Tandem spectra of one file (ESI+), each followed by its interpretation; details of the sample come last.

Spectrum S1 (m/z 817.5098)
313.2735	4
353.2660	15	C19H38NaO4+
579.2805	10	C25H48NaO11S+
591.4949	100
817.5090	7	C41H78NaO12S+ precursor
Interpretation: Tentatively the lipid SQDG 32:0 (C41H78O12S, [M+Na]+). Confidence 0.57. Elutes at 846 s.

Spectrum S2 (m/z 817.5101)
230.9943	2
249.0044	3
301.7060	4
313.2733	4
353.2662	15	C19H38NaO4+
579.2800	16
591.4955	100
817.5077	10	C41H78NaO12S+ precursor
Interpretation: Tentatively the lipid SQDG 32:0 (C41H78O12S, [M+Na]+). Confidence 0.57. Elutes at 839 s.

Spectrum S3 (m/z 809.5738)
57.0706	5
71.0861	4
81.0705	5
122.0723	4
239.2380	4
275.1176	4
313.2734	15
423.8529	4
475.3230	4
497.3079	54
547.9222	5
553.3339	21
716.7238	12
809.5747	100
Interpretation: Fragments with one fitting formula: 71.0861 C5H11+. Elutes at 842 s.

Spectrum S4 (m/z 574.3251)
57.0706	12	C4H9+
71.0861	10	C5H11+
81.0704	7	C6H9+
83.0860	9	C6H11+
85.1017	9	C6H13+
95.0861	14	C7H11+
97.1017	6	C7H13+
109.1015	7	C8H13+
123.1171	4
239.2368	26	C16H31O+
257.2476	5	C16H33O2+
313.2733	100	C19H37O3+
331.2841	21	C19H39O4+
539.2866	4
Interpretation: Tentatively the lipid SQMG 16:0 (C25H48O11S, [M+NH4]+). Confidence 0.58. Elutes at 854 s.

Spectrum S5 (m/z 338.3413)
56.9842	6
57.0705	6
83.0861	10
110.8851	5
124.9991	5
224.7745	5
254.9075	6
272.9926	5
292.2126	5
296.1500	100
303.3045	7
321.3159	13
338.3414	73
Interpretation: Tentative composition C22H44NO+. Elutes at 851 s.

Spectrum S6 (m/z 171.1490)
72.0450	24	C3H6NO+ (C6H13N lost)
83.0861	5	C6H11+ (C3H8N2O lost)
89.0715	45	C3H9N2O+ (C6H10 lost)
100.1125	9	C6H14N+ (C3H5NO lost)
130.1588	1
171.1491	100	C9H19N2O+ precursor
Interpretation: Likely formula C9H18N2O ([M+H]+, ion C9H19N2O+). Confidence 0.89. Elutes at 842 s.
Chance of each structure for C9H18N2O [M+H]+: 3-Cyclohexyl-1,1-dimethylurea, CN(C)C(=O)NC1CCCCC1: 0.28; something else: 0.72

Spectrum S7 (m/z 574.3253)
57.0706	13	C4H9+
71.0862	13	C5H11+
81.0704	6	C6H9+
83.0861	7	C6H11+
85.1017	11	C6H13+
95.0860	12	C7H11+
97.1016	5	C7H13+
109.1015	11	C8H13+
123.1170	8	C9H15+
220.9852	10
220.9979	13
239.2369	31	C16H31O+
313.2734	100	C19H37O3+
331.2836	22
Interpretation: Tentatively the lipid SQMG 16:0 (C25H48O11S, [M+NH4]+). Confidence 0.57. Elutes at 848 s.

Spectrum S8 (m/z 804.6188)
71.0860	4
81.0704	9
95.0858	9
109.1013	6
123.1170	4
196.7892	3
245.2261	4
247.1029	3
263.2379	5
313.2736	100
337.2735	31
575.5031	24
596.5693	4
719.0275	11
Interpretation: Fragments with one fitting formula: 109.1013 C8H13+, 95.0858 C7H11+, 81.0704 C6H9+. Elutes at 850 s.

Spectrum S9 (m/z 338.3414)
57.0706	13	C4H9+
69.0705	21	C5H9+
71.0862	12	C5H11+
81.0704	13	C6H9+
83.0861	26	C6H11+
95.0860	17	C7H11+
97.1016	25	C7H13+
109.1015	11	C8H13+
111.1171	12	C8H15+
121.1013	10	C9H13+
135.1168	13	C10H15+
303.3043	17	C22H39+ (H2O + NH3 lost)
321.3150	26	C22H41O+ (NH3 lost)
338.3414	100	C22H44NO+ precursor
Interpretation: Likely formula C22H43NO ([M+H]+, ion C22H44NO+). Confidence 0.96. Elutes at 840 s.

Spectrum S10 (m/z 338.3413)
57.0706	16	C4H9+
69.0705	20	C5H9+
71.0862	12	C5H11+
81.0704	14	C6H9+
83.0861	27	C6H11+
95.0860	17	C7H11+
97.1016	26	C7H13+
109.1015	10	C8H13+
111.1171	12	C8H15+
114.0915	11	C6H12NO+
135.1168	12	C10H15+
303.3043	19	C22H39+ (H2O + NH3 lost)
321.3150	27	C22H41O+ (NH3 lost)
338.3413	100	C22H44NO+ precursor
Interpretation: Likely formula C22H43NO ([M+H]+, ion C22H44NO+). Likely class: Fatty Acyls. Confidence 0.96. Elutes at 846 s.

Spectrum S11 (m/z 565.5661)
79.9447	3
212.8456	3
281.2950	32	C18H37N2+
282.2789	96	C18H36NO+
299.3056	28	C18H39N2O+
301.7065	10
309.3262	32	C20H41N2+
310.3102	100	C20H40NO+
327.3372	27	C20H43N2O+
369.6662	3
565.5651	36	C36H73N2O2+ precursor
Interpretation: [M+H]+ of C36H72N2O2; probably N-[2-(hexadecanoylamino)ethyl]octadecanamide, CCCCCCCCCCCCCCCCCC(=O)NCCNC(=O)CCCCCCCCCCCCCCC or a near isomer. Likely class: Fatty Acyls. Confidence 0.73. Elutes at 843 s.
Chance of each structure for C36H72N2O2 [M+H]+: N-[2-(hexadecanoylamino)ethyl]octadecanamide, CCCCCCCCCCCCCCCCCC(=O)NCCNC(=O)CCCCCCCCCCCCCCC: 0.73; something else: 0.27

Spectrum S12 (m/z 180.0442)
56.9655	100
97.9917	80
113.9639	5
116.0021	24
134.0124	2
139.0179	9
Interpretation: Probably not a sample metabolite as such: calcium adduct ion, CaC6H10N3O+. Confidence 0.94. Elutes at 854 s.

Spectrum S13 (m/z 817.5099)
217.7762	10
217.7897	9
230.9937	2
313.2746	3
353.2661	13	C19H38NaO4+
579.2808	11	C25H48NaO11S+
591.4954	100
817.5126	7	C41H78NaO12S+ precursor
Interpretation: Tentatively the lipid SQDG 32:0 (C41H78O12S, [M+Na]+). Confidence 0.56. Elutes at 852 s.

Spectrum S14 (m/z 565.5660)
161.9260	4
220.9625	5
220.9856	14
220.9983	13
281.2952	38	C18H37N2+
282.2791	95	C18H36NO+
299.3057	22	C18H39N2O+
309.3260	31	C20H41N2+
310.2899	5
310.3102	100	C20H40NO+
327.3373	20	C20H43N2O+
565.5652	43	C36H73N2O2+ precursor
Interpretation: [M+H]+ of C36H72N2O2; probably N-[2-(hexadecanoylamino)ethyl]octadecanamide, CCCCCCCCCCCCCCCCCC(=O)NCCNC(=O)CCCCCCCCCCCCCCC or a near isomer. Likely class: Fatty Acyls. Confidence 0.73. Elutes at 849 s.
Chance of each structure for C36H72N2O2 [M+H]+: N-[2-(hexadecanoylamino)ethyl]octadecanamide, CCCCCCCCCCCCCCCCCC(=O)NCCNC(=O)CCCCCCCCCCCCCCC: 0.73; something else: 0.27

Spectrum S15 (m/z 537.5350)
123.1621	2
220.9728	3
220.9809	3
220.9910	10
281.2950	31	C18H37N2+
282.2788	100	C18H36NO+
299.3052	28
537.5352	18	C34H69N2O2+ precursor
Interpretation: [M+H]+ of C34H68N2O2; probably N-[2-(hexadecanoylamino)ethyl]hexadecanamide, CCCCCCCCCCCCCCCC(=O)NCCNC(=O)CCCCCCCCCCCCCCC or a near isomer. Confidence 0.72. Elutes at 851 s.
Chance of each structure for C34H68N2O2 [M+H]+: N-[2-(hexadecanoylamino)ethyl]hexadecanamide, CCCCCCCCCCCCCCCC(=O)NCCNC(=O)CCCCCCCCCCCCCCC: 0.72; 2-hexyl-N-[2-(2-hexyldecanoylamino)ethyl]decanamide, CCCCCCCCC(CCCCCC)C(=O)NCCNC(=O)C(CCCCCC)CCCCCCCC: 0.04; something else: 0.24

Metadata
Source given for the study: environmental samples
Study design: Interlaboratory comparison of LC-MS/MS analysis of marine dissolved organic matter (PPL solid-phase extracted) and algae extracts. Several labs analysed the same sample set: seawater DOM (M), algae extract (A) and algae-DOM mixtures (A5M, A15M, A45M).
Preparation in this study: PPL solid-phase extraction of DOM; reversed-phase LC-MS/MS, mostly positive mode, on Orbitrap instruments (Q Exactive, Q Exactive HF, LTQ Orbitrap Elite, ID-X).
Extract: PPL solid-phase extraction
Method: laboratory 8
Material: algae extract 15% in marine DOM
Dataset: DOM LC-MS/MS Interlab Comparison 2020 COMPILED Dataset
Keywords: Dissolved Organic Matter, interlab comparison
